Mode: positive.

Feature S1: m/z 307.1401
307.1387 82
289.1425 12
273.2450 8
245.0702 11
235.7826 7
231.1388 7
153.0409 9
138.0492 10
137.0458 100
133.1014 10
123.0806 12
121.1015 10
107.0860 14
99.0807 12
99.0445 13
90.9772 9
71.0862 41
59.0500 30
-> Tentative composition C13H23O8+. This spectrum alone may not be enough to confirm it. Estimated probability 0.52. Elutes at 3.1 min.

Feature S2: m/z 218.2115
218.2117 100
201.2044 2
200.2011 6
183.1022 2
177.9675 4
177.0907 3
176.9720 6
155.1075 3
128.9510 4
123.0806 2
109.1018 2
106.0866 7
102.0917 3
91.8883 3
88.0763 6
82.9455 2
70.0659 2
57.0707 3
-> The ion is C12H28NO2+. Elutes at 3.1 min.

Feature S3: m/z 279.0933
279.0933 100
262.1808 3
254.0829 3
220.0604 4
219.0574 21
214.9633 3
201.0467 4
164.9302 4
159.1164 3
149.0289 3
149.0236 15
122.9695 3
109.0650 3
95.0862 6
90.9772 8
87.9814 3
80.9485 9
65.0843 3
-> The ion is C18H16OP+. This scan alone may not settle the call. Elutes at 3.1 min.

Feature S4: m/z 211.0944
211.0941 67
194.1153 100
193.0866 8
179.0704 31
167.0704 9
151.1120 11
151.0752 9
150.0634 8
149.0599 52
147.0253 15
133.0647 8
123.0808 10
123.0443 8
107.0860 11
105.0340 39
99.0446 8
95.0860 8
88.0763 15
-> Tentative composition C9H16NaO4+. This scan alone may not settle the call. Elutes at 3.0 min.

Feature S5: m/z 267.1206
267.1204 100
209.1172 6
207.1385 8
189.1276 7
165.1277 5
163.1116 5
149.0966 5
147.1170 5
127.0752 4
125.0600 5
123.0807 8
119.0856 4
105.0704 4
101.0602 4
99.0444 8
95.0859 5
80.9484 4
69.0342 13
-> Ion C12H20NaO5+, likely [M+Na]+ of C12H20O5; structure open. This scan alone may not settle the call. Estimated probability 0.77. Elutes at 3.1 min.

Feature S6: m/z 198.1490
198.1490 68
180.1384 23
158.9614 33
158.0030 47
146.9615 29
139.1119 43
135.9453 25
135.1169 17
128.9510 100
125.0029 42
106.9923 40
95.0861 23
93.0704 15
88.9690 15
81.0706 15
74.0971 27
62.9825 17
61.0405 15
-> Tentative composition C11H20NO2+. This scan alone may not settle the call. Some main peaks are unassigned, so the spectrum may be mixed. Elutes at 3.1 min.

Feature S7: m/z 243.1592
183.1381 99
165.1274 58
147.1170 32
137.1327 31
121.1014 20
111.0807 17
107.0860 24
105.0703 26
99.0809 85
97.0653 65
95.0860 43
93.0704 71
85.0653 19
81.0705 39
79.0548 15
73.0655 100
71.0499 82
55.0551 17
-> Ion C13H23O4+, likely [M+H]+ of C13H22O4; structure open. Estimated probability 0.89. Elutes at 3.0 min.

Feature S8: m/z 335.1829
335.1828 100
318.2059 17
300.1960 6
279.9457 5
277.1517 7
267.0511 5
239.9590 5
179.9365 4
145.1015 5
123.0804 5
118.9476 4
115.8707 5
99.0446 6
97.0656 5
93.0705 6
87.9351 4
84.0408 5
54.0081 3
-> Tentative composition C17H28NaO5+. This scan alone may not settle the call. Elutes at 3.0 min.

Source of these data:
Organism listed for the study: Homo sapiens
Mass spectrometer: Q Exactive
Study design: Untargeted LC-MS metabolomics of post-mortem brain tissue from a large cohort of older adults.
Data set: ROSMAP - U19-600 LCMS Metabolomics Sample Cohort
